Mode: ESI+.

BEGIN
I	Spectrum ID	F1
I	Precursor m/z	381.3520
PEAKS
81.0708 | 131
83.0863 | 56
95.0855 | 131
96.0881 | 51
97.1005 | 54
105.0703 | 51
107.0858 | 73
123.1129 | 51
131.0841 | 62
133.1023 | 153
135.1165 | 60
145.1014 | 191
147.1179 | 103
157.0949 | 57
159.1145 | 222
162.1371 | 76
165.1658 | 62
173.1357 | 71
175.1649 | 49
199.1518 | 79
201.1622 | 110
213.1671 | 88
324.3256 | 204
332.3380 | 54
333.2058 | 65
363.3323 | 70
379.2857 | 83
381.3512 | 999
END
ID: Composition C28H45+; not identified further. This scan alone may not settle the call. tR 6.7 min.

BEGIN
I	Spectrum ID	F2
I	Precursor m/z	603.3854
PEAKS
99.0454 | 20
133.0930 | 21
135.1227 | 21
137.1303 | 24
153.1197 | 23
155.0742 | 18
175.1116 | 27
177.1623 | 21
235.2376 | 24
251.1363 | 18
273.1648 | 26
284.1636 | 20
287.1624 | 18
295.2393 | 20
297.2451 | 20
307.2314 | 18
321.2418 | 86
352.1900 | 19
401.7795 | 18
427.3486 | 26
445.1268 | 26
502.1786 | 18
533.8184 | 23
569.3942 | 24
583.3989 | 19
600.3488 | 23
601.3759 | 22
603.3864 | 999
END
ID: Best ion formula, uncertain: C33H56NaO8+. This scan alone may not settle the call. tR 6.6 min.

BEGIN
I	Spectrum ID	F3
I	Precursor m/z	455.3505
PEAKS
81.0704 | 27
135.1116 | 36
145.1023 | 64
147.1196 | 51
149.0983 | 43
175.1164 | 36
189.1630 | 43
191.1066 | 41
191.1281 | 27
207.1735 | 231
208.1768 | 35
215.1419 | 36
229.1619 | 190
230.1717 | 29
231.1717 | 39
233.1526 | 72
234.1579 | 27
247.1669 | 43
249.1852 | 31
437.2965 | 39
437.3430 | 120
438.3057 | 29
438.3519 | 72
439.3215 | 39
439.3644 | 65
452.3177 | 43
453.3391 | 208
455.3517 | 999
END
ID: Best ion formula, uncertain: C30H47O3+. tR 6.6 min.

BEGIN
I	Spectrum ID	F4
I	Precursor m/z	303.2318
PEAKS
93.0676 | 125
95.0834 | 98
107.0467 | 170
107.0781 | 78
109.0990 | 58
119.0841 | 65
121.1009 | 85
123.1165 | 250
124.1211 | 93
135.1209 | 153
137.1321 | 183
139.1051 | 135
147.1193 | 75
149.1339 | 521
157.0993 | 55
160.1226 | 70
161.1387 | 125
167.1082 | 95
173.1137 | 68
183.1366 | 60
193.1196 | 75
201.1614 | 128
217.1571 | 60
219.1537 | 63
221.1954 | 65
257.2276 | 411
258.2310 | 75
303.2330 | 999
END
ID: Composition C20H31O2+; not identified further. tR 6.8 min.

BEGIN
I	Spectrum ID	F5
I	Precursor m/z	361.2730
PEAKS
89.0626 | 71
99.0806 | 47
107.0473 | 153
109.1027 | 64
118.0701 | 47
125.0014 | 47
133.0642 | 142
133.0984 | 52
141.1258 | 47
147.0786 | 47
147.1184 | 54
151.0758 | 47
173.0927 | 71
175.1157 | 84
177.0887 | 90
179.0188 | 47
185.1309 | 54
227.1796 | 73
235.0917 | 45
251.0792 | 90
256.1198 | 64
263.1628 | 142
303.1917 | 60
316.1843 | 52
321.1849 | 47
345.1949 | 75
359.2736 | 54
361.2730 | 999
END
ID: Best ion formula, uncertain: C23H37O3+. tR 6.7 min.

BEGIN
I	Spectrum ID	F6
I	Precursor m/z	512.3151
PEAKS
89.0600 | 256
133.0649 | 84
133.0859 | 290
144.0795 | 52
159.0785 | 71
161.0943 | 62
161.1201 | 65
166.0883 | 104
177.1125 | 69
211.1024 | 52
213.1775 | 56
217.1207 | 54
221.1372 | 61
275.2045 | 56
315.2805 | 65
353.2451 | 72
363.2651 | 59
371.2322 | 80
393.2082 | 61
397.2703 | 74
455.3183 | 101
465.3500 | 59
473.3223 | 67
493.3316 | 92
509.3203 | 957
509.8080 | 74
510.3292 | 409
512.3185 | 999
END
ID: Small ions: 133.0859 C6H13O3+, 89.0600 C4H9O2+. tR 6.8 min.

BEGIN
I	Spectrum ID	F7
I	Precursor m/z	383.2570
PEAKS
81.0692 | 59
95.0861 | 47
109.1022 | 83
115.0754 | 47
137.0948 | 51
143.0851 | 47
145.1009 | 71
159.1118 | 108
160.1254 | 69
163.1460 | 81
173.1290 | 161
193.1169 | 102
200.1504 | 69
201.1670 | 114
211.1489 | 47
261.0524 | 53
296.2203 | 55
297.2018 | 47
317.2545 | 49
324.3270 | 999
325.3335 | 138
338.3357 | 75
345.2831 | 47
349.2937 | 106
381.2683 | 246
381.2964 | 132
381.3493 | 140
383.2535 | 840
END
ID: Best ion formula, uncertain: C23H36NaO3+. Another ion of the same compound would help confirm this. Some main peaks are unassigned, so the spectrum may be mixed. tR 6.7 min.

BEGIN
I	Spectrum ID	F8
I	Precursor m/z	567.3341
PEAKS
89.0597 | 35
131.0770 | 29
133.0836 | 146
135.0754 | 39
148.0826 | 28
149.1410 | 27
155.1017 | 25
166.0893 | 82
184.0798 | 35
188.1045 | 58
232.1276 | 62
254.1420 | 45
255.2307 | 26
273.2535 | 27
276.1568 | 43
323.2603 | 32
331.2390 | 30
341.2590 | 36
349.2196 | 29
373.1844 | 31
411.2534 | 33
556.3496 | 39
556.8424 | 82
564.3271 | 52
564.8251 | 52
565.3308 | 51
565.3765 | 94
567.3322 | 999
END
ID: Small ions: 89.0597 C4H9O2+. tR 6.8 min.

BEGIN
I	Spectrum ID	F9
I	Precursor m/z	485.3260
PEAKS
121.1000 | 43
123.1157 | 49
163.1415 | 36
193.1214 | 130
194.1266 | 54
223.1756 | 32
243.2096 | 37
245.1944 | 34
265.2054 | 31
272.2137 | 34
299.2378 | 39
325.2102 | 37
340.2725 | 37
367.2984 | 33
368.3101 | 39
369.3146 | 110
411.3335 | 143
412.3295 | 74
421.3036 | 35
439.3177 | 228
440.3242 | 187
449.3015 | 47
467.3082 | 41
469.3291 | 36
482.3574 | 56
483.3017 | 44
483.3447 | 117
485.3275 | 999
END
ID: Likely formula C30H44O5 ([M+H]+, ion C30H45O5+). tR 6.6 min.

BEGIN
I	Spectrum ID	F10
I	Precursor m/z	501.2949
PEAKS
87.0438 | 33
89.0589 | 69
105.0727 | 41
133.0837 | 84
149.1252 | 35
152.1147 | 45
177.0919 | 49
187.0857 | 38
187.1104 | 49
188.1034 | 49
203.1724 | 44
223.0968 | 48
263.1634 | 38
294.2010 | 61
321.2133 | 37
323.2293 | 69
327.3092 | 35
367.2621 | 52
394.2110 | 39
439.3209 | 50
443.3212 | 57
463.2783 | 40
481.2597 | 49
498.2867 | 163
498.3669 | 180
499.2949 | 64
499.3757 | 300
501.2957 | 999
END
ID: Small ions: 89.0589 C4H9O2+, 87.0438 C4H7O2+. tR 6.8 min.

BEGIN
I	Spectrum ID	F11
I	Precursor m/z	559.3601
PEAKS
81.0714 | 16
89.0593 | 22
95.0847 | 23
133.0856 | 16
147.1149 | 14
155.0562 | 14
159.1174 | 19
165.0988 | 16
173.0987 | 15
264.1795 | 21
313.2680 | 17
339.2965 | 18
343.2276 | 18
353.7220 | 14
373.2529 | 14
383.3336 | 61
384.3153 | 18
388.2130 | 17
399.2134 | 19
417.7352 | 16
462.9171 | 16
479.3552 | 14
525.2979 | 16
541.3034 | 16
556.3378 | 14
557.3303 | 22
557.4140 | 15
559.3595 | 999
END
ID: Small ions: 133.0856 C6H13O3+, 95.0847 C7H11+, 89.0593 C4H9O2+. tR 6.6 min.

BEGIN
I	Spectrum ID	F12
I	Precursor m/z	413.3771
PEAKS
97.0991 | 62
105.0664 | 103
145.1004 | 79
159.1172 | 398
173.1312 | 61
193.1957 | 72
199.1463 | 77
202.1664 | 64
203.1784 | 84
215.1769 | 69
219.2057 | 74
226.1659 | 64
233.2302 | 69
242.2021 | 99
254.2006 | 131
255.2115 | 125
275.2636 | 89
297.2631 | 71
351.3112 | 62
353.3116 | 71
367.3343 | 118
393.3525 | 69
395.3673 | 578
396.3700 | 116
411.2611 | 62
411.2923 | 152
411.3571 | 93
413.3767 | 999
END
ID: Composition C29H49O+; not identified further. tR 6.7 min.

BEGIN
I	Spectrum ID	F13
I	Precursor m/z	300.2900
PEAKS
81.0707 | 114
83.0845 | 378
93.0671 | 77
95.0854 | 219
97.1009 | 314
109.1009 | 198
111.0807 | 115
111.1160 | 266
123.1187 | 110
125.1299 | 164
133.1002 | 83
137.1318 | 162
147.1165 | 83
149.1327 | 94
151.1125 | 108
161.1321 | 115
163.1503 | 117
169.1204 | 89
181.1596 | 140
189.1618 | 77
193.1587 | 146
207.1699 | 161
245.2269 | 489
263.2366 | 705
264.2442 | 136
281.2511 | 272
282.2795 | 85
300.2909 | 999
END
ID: Composition C18H38NO2+; not identified further. This scan alone may not settle the call. tR 6.6 min.

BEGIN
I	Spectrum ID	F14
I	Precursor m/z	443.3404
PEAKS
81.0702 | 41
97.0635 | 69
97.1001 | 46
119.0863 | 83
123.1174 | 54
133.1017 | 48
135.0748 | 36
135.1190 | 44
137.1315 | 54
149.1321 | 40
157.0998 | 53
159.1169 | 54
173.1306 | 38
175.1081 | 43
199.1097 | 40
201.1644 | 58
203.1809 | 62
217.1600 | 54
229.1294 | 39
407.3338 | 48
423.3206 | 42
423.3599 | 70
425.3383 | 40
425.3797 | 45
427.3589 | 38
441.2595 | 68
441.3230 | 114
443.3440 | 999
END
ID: Small ions: 159.1169 C12H15+, 149.1321 C11H17+, 137.1315 C10H17+, 81.0702 C6H9+. tR 6.7 min.

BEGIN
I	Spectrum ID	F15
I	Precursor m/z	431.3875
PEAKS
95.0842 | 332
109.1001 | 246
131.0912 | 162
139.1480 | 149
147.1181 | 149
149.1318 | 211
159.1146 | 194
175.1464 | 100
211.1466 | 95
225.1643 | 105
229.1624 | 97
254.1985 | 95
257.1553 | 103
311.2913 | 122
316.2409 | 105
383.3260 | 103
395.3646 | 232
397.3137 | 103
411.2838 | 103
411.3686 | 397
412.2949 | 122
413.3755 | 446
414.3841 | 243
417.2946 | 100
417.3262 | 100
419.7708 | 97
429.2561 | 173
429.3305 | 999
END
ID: Best ion formula, uncertain: C29H51O2+. tR 6.7 min.

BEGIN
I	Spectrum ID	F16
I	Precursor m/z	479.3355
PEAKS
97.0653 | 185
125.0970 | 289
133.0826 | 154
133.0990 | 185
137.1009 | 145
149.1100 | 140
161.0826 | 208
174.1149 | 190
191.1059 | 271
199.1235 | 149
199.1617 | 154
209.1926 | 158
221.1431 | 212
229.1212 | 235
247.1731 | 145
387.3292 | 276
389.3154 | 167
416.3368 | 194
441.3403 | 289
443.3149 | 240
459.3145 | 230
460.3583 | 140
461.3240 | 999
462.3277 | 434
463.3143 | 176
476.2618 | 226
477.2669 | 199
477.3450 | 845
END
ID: Losses from the precursor: H2O to 461.3240, 2 H2O to 443.3149. Small ions: 97.0653 C6H9O+. tR 6.7 min.

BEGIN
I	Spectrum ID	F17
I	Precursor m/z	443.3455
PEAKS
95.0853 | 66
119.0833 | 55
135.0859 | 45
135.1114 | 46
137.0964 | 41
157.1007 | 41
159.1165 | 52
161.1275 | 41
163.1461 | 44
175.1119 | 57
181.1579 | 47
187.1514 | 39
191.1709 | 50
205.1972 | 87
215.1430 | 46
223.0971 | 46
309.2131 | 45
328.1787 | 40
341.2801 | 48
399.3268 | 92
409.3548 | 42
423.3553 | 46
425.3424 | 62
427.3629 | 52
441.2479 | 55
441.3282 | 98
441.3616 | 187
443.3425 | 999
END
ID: Small ions: 159.1165 C12H15+, 157.1007 C12H13+, 137.0964 C9H13O+, 95.0853 C7H11+. tR 6.7 min.

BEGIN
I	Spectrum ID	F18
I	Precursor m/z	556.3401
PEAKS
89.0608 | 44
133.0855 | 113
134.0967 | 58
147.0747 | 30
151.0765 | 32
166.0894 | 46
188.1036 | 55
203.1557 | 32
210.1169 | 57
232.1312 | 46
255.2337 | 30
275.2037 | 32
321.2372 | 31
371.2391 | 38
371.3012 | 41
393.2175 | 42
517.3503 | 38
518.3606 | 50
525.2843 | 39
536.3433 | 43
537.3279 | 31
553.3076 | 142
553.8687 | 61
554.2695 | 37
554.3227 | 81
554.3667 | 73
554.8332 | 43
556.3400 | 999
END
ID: Best ion formula, uncertain: C29H51NO7P+. This spectrum alone may not be enough to confirm it. tR 6.8 min.

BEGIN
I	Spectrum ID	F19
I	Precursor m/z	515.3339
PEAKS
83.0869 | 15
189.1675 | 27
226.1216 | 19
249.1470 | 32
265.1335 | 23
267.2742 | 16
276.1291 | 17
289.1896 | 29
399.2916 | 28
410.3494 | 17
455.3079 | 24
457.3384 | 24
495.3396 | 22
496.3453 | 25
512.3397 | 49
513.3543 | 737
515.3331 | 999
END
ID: Best ion formula, uncertain: C31H47O6+. This scan alone may not settle the call. tR 6.6 min.
